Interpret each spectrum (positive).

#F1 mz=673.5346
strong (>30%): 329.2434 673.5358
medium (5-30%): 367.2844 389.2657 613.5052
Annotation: Ranked ion formulas (unconfirmed): C37H73N2O8+ 0.14. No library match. Observed at 3.2 min.

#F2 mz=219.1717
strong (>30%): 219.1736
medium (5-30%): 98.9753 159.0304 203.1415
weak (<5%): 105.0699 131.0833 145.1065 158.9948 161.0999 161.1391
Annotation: Formula: undetermined. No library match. Observed at 3.2 min.

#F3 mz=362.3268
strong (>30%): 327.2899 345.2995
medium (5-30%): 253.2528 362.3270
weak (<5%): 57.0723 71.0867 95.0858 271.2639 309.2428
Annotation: Likely the lipid MG 17:0 (C20H40O4, [M+NH4]+). Observed at 3.3 min.
Peak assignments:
  253.2528 = C17H33O+
  271.2639 = C17H35O2+ loss of C3H9NO2
  327.2899 = C20H39O3+ loss of H2O + NH3
  345.2995 = C20H41O4+ loss of NH3
  362.3270 = precursor

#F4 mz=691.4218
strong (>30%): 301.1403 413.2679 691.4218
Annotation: Best ion formula, uncertain: C40H60NaO8+. Observed at 3.3 min.
Peak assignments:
  301.1403 = C16H22NaO4+
  691.4218 = precursor

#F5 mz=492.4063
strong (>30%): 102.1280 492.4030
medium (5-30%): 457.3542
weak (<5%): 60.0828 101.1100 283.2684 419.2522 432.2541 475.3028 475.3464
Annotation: Best ion formula, uncertain: C30H54NO4+. A better scan would help confirm this. Observed at 3.4 min.
Peak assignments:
  102.1280 = C6H16N+
  492.4030 = precursor

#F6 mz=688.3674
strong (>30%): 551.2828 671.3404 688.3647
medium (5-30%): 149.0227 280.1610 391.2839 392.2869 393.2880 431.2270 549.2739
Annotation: Neutral losses: NH3 to 671.3404. Ranked ion formulas (unconfirmed): C40H52FN3O4P+ 0.09. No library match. Observed at 3.6 min.

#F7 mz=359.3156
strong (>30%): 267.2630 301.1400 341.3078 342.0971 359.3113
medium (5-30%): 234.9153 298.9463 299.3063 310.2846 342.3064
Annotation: The ion is C21H43O4+. A better scan would help confirm this. Observed at 3.7 min.

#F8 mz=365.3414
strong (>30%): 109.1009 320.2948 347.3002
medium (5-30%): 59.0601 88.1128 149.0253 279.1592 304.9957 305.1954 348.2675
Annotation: Best ion formula, uncertain: C24H45O2+. Another ion of the same compound would help confirm this. Observed at 3.7 min.

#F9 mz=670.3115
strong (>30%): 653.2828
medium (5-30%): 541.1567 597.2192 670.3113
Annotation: Neutral losses: NH3 to 653.2828. Ranked ion formulas (unconfirmed): C50H40NO+ 0.31. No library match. Observed at 3.7 min.

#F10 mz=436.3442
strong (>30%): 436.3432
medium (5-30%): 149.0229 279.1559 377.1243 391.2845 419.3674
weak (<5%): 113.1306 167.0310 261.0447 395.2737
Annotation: Ion C26H46NO4+, likely [M+NH4]+ of C26H42O4; structure open. Likely class: Benzene and substituted derivatives. A better scan would help confirm this. Observed at 3.7 min.
Peak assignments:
  149.0229 = C8H5O3+
  391.2845 = C24H39O4+ loss of C2H7N
  436.3432 = precursor

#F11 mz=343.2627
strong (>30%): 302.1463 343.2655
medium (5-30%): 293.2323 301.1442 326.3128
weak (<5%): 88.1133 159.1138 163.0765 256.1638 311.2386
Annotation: Best ion formula, uncertain: C23H35O2+. Another ion of the same compound would help confirm this. Some main peaks are unassigned, so the spectrum may be mixed. Observed at 3.8 min.

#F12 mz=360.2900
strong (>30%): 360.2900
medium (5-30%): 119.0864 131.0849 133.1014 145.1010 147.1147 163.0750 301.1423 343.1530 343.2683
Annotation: Best ion formula, uncertain: C23H38NO2+. Observed at 3.8 min.
Peak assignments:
  119.0864 = C9H11+
  131.0849 = C10H11+
  133.1014 = C10H13+
  145.1010 = C11H13+
  163.0750 = C10H11O2+
  360.2900 = precursor

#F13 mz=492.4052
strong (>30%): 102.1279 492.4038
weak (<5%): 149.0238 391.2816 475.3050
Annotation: Best ion formula, uncertain: C30H54NO4+. Observed at 3.8 min.

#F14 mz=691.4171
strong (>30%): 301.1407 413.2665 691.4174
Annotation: Best ion formula, uncertain: C40H60NaO8+. Observed at 3.8 min.
Peak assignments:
  301.1407 = C16H22NaO4+
  691.4174 = precursor

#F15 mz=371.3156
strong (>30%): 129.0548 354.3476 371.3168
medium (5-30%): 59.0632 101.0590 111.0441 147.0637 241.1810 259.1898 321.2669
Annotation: Best ion formula, uncertain: C22H43O4+. The call may need more than this one scan. Observed at 3.8 min.
Ranked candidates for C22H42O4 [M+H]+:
  0.33 Di(2-ethylhexyl) adipate, CCCCC(CC)COC(=O)CCCCC(=O)OCC(CC)CCCC
  0.06 Dioctyl adipate, CCCCCCCCOC(=O)CCCCC(=O)OCCCCCCCC
  0.61 something else
Peak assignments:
  101.0590 = C5H9O2+
  111.0441 = C6H7O2+
  129.0548 = C6H9O3+
  241.1810 = C14H25O3+
  259.1898 = C14H27O4+
  371.3168 = precursor

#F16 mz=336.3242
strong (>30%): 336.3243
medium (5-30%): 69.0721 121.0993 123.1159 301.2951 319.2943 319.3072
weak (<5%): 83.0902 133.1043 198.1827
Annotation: Formula: undetermined. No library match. Observed at 3.9 min.

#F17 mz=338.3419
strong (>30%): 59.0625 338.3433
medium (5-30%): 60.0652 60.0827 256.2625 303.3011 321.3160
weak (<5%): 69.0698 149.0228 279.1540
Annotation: The ion is C22H44NO+. Observed at 3.9 min.

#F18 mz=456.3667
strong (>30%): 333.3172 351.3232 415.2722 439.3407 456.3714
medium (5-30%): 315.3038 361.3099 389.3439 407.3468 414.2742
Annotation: Neutral losses: NH3 to 439.3407. Formula: undetermined. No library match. Observed at 4.0 min.

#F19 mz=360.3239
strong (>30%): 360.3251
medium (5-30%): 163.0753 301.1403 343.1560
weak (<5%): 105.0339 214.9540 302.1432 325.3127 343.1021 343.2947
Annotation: The ion is C22H43NNaO+. Another ion of the same compound would help confirm this. Observed at 4.1 min.

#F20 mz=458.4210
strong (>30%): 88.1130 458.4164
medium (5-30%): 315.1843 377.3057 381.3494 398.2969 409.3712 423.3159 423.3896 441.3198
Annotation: Fragments with one fitting formula: 88.1130 C5H14N+. Ranked ion formulas (unconfirmed): C27H56NO4+ 0.28. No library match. Observed at 4.1 min.

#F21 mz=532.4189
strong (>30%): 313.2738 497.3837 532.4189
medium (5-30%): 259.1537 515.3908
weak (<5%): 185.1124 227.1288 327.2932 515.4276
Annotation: Neutral losses: NH3 to 515.3908, H2O + NH3 to 497.3837. Ranked ion formulas (unconfirmed): C29H58NO7+ 0.41. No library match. Observed at 4.1 min.

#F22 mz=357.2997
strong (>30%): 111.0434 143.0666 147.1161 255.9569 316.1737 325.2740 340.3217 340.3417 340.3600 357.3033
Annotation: Neutral losses: CH4O to 325.2740. Fragments with one fitting formula: 147.1161 C11H15+. Formula: undetermined. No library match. Observed at 4.2 min.

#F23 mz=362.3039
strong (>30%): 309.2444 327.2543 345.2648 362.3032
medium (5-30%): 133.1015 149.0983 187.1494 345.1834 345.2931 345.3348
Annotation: Fragments with one fitting formula: 133.1015 C10H13+. Ranked ion formulas (unconfirmed): C23H40NO2+ 0.45. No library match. Observed at 4.2 min.

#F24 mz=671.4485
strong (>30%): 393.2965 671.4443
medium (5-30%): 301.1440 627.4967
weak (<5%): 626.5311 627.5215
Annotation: Best ion formula, uncertain: C38H64NaO8+. Observed at 4.2 min.
Peak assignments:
  301.1440 = C18H21O4+
  393.2965 = C22H42NaO4+
  671.4443 = precursor

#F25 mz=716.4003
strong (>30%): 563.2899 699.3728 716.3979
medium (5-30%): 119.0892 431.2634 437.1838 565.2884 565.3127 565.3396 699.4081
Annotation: Neutral losses: NH3 to 699.3728. Formula: undetermined. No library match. Observed at 4.2 min.

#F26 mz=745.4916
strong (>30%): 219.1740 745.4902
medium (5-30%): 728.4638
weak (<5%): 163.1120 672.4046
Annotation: Tentatively CC(C)(C)c1cc(Cn2c(=O)n(Cc3cc(C(C)(C)C)c(O)c(C(C)(C)C)c3)c(=O)n(Cc3cc(C(C)(C)C)c(O)c(C(C)(C)C)c3)c2=O)ccc1O (C44H61N3O6, [M+NH4]+). Likely class: Benzene and substituted derivatives. Observed at 4.2 min.
Ranked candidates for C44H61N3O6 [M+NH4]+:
  0.67 CC(C)(C)c1cc(Cn2c(=O)n(Cc3cc(C(C)(C)C)c(O)c(C(C)(C)C)c3)c(=O)n(Cc3cc(C(C)(C)C)c(O)c(C(C)(C)C)c3)c2=O)ccc1O
  0.33 something else
Peak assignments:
  163.1120 = C11H15O+
  219.1740 = C15H23O+
  672.4046 = C40H54N3O6+ loss of C4H11N
  728.4638 = C44H62N3O6+ loss of NH3
  745.4902 = precursor

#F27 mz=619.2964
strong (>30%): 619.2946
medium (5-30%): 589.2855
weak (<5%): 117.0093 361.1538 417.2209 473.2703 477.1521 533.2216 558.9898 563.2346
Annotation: Neutral losses: CH2O to 589.2855, C4H8 to 563.2346. Formula: undetermined. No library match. Observed at 4.3 min.

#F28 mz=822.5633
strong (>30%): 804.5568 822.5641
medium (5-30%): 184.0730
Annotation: Ion C46H81NO9P+, likely [M+H]+ of C46H80NO9P; structure open. Likely class: Glycerophospholipids. Observed at 4.3 min.
Peak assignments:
  184.0730 = C5H15NO4P+
  804.5568 = C46H79NO8P+ loss of H2O
  822.5641 = precursor

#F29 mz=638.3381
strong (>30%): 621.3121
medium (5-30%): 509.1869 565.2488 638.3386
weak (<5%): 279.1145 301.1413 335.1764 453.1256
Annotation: Best ion formula, uncertain: C33H54NO7P2+. Observed at 4.5 min.
Ranked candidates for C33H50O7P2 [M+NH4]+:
  0.39 CC(C)(C)c1ccc(OP2OCC3(CO2)COP(=O)(Oc2ccc(C(C)(C)C)cc2C(C)(C)C)OC3)c(C(C)(C)C)c1
  0.61 something else
Peak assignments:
  453.1256 = C21H27O7P2+
  509.1869 = C25H35O7P2+
  565.2488 = C29H43O7P2+ loss of C4H11N
  621.3121 = C33H51O7P2+ loss of NH3
  638.3386 = precursor

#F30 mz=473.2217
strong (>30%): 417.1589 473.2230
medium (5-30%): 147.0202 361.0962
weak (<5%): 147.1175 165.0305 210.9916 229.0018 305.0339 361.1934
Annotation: Neutral losses: C4H8 to 417.1589. Ranked ion formulas (unconfirmed): C23H39O6P2+ 0.38. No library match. Observed at 4.6 min.

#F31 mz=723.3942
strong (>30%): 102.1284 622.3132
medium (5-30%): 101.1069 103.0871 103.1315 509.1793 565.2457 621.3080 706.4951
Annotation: Fragments with one fitting formula: 103.0871 C4H11N2O+, 102.1284 C6H16N+, 101.1069 C5H13N2+. Formula: undetermined. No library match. Observed at 4.6 min.

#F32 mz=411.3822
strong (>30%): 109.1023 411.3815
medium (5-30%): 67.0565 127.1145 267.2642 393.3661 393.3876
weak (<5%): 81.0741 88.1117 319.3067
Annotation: Fragments with one fitting formula: 88.1117 C5H14N+. Formula: undetermined. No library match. Observed at 4.6 min.

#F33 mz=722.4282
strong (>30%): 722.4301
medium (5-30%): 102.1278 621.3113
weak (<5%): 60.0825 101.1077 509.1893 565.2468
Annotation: Fragments with one fitting formula: 102.1278 C6H16N+, 101.1077 C5H13N2+. Formula: undetermined. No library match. Observed at 4.6 min.

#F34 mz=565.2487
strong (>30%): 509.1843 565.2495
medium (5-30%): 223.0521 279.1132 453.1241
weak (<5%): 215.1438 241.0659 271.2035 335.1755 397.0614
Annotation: Best ion formula, uncertain: C29H43O7P2+. Observed at 4.6 min.
Peak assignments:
  223.0521 = C11H12O3P+
  397.0614 = C17H19O7P2+
  453.1241 = C21H27O7P2+
  509.1843 = C25H35O7P2+ loss of C4H8
  565.2495 = precursor

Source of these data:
Organism: Mus musculus
Material: tibialis anterior skeletal muscle
Health: muscular dystrophy model
Method: positive mode
Genotype: mdx/mTR mutant
Project: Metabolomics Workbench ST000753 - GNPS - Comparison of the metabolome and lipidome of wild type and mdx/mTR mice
